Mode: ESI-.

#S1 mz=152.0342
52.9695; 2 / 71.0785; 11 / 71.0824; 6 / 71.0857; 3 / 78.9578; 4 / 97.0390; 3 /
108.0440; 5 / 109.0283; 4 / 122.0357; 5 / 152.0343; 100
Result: Precursor loses HNCO to 109.0283, CO2 to 108.0440. RT 33.8 min. CE 21.5.

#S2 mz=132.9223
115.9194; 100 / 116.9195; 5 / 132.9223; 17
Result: Likely inorganic or metal-containing ion. This scan alone may not settle the call. RT 33.8 min. CE 21.5.

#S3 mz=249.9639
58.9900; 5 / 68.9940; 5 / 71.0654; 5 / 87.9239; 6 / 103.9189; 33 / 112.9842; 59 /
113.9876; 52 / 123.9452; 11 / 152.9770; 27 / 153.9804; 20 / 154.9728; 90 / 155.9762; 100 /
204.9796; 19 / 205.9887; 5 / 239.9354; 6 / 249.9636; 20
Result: Likely inorganic or metal-containing ion. The spectrum may be mixed. RT 33.8 min. CE 21.5.

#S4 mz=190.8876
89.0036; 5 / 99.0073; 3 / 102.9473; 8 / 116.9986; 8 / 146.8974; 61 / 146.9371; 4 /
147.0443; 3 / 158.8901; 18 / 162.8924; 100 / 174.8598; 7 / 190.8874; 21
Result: Likely inorganic or metal-containing ion. RT 33.8 min. CE 21.5.

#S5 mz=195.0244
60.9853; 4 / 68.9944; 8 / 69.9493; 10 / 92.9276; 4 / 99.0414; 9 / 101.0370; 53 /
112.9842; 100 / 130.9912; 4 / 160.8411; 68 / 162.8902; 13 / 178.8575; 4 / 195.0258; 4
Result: Likely inorganic or metal-containing ion. RT 33.8 min. CE 21.5.

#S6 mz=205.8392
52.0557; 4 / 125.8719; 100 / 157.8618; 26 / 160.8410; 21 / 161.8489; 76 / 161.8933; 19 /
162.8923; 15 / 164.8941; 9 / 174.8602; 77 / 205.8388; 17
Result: Likely inorganic or metal-containing ion. RT 33.8 min. CE 21.5.

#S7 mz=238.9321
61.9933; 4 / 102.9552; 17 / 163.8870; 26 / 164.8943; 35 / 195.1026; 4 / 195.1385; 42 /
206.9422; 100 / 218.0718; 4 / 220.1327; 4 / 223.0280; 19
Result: Likely inorganic or metal-containing ion. The spectrum may be mixed. RT 33.9 min. CE 21.5.

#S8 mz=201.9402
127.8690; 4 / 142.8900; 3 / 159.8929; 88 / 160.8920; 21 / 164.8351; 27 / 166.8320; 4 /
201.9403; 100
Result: Likely inorganic or metal-containing ion. RT 33.9 min. CE 21.5.

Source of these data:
Sample origin: Solanum lycopersicum
MS platform: Thermo Q Exactive Plus Orbitrap
Extract: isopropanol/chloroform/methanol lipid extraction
Treatment: control (no waterlogging)
Method: C30 reversed phase, negative mode
Material: roots
Strain: Moneymaker
Run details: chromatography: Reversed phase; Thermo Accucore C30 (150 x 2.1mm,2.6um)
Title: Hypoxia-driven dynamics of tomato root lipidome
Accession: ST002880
